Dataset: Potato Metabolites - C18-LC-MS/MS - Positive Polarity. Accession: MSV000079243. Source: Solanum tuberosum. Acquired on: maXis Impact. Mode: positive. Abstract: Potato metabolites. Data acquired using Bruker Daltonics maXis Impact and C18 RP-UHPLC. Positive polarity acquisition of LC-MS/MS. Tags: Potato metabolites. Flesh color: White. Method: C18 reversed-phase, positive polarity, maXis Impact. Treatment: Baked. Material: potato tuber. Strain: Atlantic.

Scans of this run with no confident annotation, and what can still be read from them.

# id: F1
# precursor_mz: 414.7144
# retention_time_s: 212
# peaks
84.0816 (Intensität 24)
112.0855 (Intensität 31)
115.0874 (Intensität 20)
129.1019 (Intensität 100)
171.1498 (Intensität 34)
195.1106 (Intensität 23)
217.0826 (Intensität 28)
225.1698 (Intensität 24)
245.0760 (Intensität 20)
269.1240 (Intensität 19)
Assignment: Low-mass fragments fit 171.1498 C9H19N2O+, 115.0874 C5H11N2O+, 84.0816 C5H10N+. Possible markers: 84.0816 (lysine or pipecolate immonium). No formula scored well. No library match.

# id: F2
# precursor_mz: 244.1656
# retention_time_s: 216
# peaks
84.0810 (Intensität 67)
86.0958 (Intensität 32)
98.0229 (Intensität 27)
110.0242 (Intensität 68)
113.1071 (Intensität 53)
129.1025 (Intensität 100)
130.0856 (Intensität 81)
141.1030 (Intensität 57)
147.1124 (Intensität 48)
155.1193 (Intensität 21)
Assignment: Low-mass fragments fit 141.1030 C7H13N2O+, 113.1071 C6H13N2+, 86.0958 C5H12N+, 84.0810 C5H10N+. Possible markers: 86.0958 (leucine or isoleucine immonium), 84.0810 (lysine or pipecolate immonium). Formula candidates: C11H22N3O3+ 0.35. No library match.

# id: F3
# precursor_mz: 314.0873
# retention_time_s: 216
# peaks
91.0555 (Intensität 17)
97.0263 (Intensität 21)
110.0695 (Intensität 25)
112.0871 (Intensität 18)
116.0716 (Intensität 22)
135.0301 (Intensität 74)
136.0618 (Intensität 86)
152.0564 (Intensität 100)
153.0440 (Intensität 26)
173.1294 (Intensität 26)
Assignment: Low-mass fragments fit 116.0716 C5H10NO2+. No formula scored well. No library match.

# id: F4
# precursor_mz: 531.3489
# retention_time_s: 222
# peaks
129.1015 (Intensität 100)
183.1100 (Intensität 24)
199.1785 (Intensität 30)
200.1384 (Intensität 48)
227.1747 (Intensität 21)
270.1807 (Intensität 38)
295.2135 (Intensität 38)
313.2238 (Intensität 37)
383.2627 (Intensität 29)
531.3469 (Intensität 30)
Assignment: No formula scored well. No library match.

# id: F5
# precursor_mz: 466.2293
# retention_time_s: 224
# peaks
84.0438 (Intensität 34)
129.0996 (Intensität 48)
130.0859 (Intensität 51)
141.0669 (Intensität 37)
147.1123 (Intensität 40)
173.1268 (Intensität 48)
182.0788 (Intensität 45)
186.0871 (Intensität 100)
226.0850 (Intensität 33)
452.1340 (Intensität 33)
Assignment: Low-mass fragments fit 147.1123 C6H15N2O2+, 84.0438 C4H6NO+. Possible markers: 84.0438 (glutamate or glutamine fragment). No formula scored well. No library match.

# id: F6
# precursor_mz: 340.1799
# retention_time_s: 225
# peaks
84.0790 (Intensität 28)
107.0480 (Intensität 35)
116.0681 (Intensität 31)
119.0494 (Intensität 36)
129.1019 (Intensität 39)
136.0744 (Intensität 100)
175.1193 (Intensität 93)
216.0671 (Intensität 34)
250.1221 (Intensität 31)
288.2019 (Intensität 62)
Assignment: No formula scored well. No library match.

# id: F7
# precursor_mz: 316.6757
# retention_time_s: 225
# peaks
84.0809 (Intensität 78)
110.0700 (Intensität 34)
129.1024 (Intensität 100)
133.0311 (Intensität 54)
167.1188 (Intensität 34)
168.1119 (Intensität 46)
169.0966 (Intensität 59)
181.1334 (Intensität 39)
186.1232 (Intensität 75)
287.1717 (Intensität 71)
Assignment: Low-mass fragments fit 84.0809 C5H10N+. Possible markers: 84.0809 (lysine or pipecolate immonium). No formula scored well. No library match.

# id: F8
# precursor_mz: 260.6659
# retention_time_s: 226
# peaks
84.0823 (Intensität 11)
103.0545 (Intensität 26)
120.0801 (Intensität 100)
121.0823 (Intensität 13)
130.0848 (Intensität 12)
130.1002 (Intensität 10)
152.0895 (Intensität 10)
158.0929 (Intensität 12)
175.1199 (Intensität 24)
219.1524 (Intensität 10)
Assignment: No formula scored well. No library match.

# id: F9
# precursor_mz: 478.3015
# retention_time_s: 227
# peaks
110.0706 (Intensität 16) [C5H8N3+]
120.0806 (Intensität 100)
129.1021 (Intensität 97)
136.0756 (Intensität 16) [C8H10NO+]
147.1141 (Intensität 19)
201.1224 (Intensität 52) [C9H17N2O3+]
218.1496 (Intensität 81) [C9H20N3O3+]
222.1139 (Intensität 18) [C12H16NO3+]
233.1660 (Intensität 42) [C14H21N2O+]
478.3016 (Intensität 19) [C24H40N5O5+ (precursor)]
Assignment: Best ion formula, uncertain: C24H40N5O5+. (p = 0.55)

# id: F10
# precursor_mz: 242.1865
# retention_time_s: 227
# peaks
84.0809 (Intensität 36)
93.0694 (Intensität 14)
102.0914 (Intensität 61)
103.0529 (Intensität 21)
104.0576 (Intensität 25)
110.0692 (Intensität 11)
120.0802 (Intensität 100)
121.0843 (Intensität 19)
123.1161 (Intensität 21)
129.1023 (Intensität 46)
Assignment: Low-mass fragments fit 93.0694 C7H9+, 84.0809 C5H10N+. Possible markers: 84.0809 (lysine or pipecolate immonium). Formula candidates: C12H24N3O2+ 0.30. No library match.

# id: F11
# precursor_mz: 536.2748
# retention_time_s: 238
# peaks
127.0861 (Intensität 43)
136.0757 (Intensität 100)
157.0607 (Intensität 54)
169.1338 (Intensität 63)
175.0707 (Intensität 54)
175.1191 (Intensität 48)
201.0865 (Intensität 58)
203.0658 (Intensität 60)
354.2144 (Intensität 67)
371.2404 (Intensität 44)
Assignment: No formula scored well. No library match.

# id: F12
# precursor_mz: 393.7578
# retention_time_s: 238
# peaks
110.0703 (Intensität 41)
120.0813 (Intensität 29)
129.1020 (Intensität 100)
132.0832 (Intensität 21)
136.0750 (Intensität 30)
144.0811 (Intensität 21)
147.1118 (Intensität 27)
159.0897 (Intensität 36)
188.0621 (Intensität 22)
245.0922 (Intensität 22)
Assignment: Low-mass fragments fit 147.1118 C6H15N2O2+, 144.0811 C10H10N+. No formula scored well. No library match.

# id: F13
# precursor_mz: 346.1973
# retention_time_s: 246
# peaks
88.0395 (Intensität 5) [C3H6NO2+]
127.0856 (Intensität 19) [C6H11N2O+]
141.1019 (Intensität 6) [C7H13N2O+]
142.0856 (Intensität 35) [C7H12NO2+]
166.0852 (Intensität 5) [C9H12NO2+]
169.0975 (Intensität 12) [C8H13N2O2+]
170.0793 (Intensität 8)
187.1077 (Intensität 100) [C8H15N2O3+]
188.1095 (Intensität 6)
212.0910 (Intensität 5) [C10H14NO4+]
Assignment: [M+H]+ of C15H27N3O6; a weak lead is Asp-Val-Leu, CC(C)CC(NC(=O)C(NC(=O)C(N)CC(=O)O)C(C)C)C(=O)O or something close to it. Class: Polypeptides. (p = 0.50).
Structure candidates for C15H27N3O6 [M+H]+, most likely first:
- 0.17 Asp-Val-Leu, CC(C)CC(NC(=O)C(NC(=O)C(N)CC(=O)O)C(C)C)C(=O)O
- 0.08 Asp-Val-Ile, CCC(C)C(NC(=O)C(NC(=O)C(N)CC(=O)O)C(C)C)C(=O)O
- 0.75 none of these

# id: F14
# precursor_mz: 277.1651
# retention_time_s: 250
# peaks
110.0693 (Intensität 15)
117.0322 (Intensität 31)
119.0488 (Intensität 16) [C8H7O+]
120.0798 (Intensität 22)
145.0280 (Intensität 100) [C9H5O2+]
146.0328 (Intensität 8)
147.0429 (Intensität 63)
148.0472 (Intensität 10)
149.0596 (Intensität 21) [C9H9O2+]
177.0548 (Intensität 93)
Assignment: [M+H]+ of C14H20N4O2; a weak lead is Coumaroyl agmatine, NC(N)=NCCCCNC(=O)C=Cc1ccc(O)cc1 or something close to it. (p = 0.58).
Structure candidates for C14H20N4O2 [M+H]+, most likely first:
- 0.45 Coumaroyl agmatine, NC(N)=NCCCCNC(=O)C=Cc1ccc(O)cc1
- 0.55 none of these

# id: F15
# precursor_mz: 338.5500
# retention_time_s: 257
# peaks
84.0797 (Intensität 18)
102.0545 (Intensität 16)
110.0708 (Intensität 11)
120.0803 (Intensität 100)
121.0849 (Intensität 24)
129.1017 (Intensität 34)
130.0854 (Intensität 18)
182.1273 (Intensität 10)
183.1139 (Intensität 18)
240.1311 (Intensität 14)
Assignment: Low-mass fragments fit 102.0545 C4H8NO2+, 84.0797 C5H10N+. Possible markers: 84.0797 (lysine or pipecolate immonium). No formula scored well. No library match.

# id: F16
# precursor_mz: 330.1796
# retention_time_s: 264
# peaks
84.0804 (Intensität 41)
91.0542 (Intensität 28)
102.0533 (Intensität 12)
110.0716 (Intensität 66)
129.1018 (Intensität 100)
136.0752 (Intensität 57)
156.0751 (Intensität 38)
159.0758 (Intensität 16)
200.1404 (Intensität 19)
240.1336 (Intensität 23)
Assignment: Low-mass fragments fit 159.0758 C6H11N2O3+, 91.0542 C7H7+, 84.0804 C5H10N+. Possible markers: 91.0542 (benzyl or tropylium), 84.0804 (lysine or pipecolate immonium). No formula scored well. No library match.

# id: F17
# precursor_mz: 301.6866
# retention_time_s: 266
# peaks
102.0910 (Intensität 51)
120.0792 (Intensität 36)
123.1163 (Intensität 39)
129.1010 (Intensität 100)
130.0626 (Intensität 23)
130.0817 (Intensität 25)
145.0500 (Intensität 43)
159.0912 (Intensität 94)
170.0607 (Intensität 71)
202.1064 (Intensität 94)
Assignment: No formula scored well. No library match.

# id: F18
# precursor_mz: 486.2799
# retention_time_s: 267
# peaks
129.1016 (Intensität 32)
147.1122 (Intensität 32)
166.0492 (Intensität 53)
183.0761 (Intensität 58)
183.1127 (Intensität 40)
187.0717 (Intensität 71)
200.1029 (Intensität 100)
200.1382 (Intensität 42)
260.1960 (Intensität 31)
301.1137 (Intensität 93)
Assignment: Low-mass fragments fit 147.1122 C6H15N2O2+. No formula scored well. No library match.

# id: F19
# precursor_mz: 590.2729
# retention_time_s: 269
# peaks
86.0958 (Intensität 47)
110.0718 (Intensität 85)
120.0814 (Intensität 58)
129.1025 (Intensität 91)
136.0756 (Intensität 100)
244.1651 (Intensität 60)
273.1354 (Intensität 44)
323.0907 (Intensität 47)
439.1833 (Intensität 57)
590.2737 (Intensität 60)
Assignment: Low-mass fragments fit 86.0958 C5H12N+. Possible markers: 86.0958 (leucine or isoleucine immonium). No formula scored well. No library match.

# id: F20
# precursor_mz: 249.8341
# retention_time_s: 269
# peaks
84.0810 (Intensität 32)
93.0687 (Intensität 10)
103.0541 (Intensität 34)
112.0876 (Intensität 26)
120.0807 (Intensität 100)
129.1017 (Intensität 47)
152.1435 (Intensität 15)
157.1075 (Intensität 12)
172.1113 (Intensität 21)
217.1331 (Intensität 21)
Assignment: No formula scored well. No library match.

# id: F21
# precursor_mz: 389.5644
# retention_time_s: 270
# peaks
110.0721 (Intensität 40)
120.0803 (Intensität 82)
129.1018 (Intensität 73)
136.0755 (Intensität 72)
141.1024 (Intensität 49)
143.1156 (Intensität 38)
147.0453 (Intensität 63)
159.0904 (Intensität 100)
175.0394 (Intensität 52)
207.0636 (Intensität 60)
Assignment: No formula scored well. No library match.

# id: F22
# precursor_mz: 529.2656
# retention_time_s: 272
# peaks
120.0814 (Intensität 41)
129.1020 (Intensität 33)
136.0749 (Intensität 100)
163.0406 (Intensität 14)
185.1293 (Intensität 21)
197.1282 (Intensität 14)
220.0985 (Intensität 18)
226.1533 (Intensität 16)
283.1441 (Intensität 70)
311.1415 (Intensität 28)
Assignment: No formula scored well. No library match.

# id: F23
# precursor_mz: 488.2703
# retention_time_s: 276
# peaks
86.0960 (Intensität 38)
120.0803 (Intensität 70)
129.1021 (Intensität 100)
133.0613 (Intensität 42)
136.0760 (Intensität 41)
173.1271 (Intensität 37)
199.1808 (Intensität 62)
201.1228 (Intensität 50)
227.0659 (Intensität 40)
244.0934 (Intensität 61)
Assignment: Low-mass fragments fit 86.0960 C5H12N+. Possible markers: 86.0960 (leucine or isoleucine immonium). No formula scored well. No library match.

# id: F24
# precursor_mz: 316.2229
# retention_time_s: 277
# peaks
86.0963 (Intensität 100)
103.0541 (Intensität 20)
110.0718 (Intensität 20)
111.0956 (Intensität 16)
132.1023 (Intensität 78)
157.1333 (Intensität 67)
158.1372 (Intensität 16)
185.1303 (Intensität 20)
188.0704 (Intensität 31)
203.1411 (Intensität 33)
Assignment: Low-mass fragments fit 103.0541 C8H7+, 86.0963 C5H12N+. Possible markers: 86.0963 (leucine or isoleucine immonium). Formula candidates: C15H30N3O4+ 0.18. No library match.

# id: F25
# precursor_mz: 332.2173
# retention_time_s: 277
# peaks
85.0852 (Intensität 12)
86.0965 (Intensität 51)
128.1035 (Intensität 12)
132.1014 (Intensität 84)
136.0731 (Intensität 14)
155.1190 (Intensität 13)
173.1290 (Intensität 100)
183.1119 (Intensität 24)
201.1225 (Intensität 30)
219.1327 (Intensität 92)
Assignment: Low-mass fragments fit 155.1190 C8H15N2O+, 86.0965 C5H12N+. Possible markers: 86.0965 (leucine or isoleucine immonium). Formula candidates: C15H30N3O5+ 0.22. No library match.

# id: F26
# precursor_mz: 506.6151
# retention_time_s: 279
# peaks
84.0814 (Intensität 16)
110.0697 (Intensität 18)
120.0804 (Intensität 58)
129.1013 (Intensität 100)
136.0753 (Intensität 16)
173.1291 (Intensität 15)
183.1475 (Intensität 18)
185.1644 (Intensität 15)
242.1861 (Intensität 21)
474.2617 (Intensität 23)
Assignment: Low-mass fragments fit 84.0814 C5H10N+. Possible markers: 84.0814 (lysine or pipecolate immonium). No formula scored well. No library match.

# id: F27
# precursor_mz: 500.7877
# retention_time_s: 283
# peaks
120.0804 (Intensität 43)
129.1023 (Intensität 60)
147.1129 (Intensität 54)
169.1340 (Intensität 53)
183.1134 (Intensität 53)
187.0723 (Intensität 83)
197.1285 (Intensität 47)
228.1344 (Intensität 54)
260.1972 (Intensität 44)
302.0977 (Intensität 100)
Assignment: No formula scored well. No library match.

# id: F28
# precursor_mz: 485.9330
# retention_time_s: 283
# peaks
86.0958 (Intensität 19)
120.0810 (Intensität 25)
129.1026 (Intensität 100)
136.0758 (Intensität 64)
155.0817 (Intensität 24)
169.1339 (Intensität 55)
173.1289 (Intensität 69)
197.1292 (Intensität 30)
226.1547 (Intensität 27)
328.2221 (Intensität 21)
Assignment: Low-mass fragments fit 86.0958 C5H12N+. Possible markers: 86.0958 (leucine or isoleucine immonium). No formula scored well. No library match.

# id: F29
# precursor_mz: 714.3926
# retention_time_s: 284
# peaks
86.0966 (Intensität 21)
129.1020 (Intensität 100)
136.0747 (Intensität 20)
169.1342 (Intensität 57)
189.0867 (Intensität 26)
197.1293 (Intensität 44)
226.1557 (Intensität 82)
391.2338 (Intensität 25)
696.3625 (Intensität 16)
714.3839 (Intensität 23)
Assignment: Low-mass fragments fit 169.1342 C9H17N2O+, 86.0966 C5H12N+. Possible markers: 86.0966 (leucine or isoleucine immonium). No formula scored well. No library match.

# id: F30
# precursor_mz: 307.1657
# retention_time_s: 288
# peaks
117.0328 (Intensität 41) [C8H5O+]
130.0659 (Intensität 14) [C9H8N+]
136.0756 (Intensität 12) [C8H10NO+]
145.0285 (Intensität 100) [C9H5O2+]
146.0309 (Intensität 11)
159.0926 (Intensität 19) [C10H11N2+]
177.0547 (Intensität 89) [C10H9O3+]
185.0727 (Intensität 18)
227.0851 (Intensität 12)
245.0892 (Intensität 11)
Assignment: Likely COc1cc(C=CC(=O)NCCCCNC(C)=O)ccc1O or a close isomer (C16H22N2O4, [M+H]+). (p = 0.76).
Structure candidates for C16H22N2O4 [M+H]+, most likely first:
- 0.39 COc1cc(C=CC(=O)NCCCCNC(C)=O)ccc1O
- 0.61 none of these
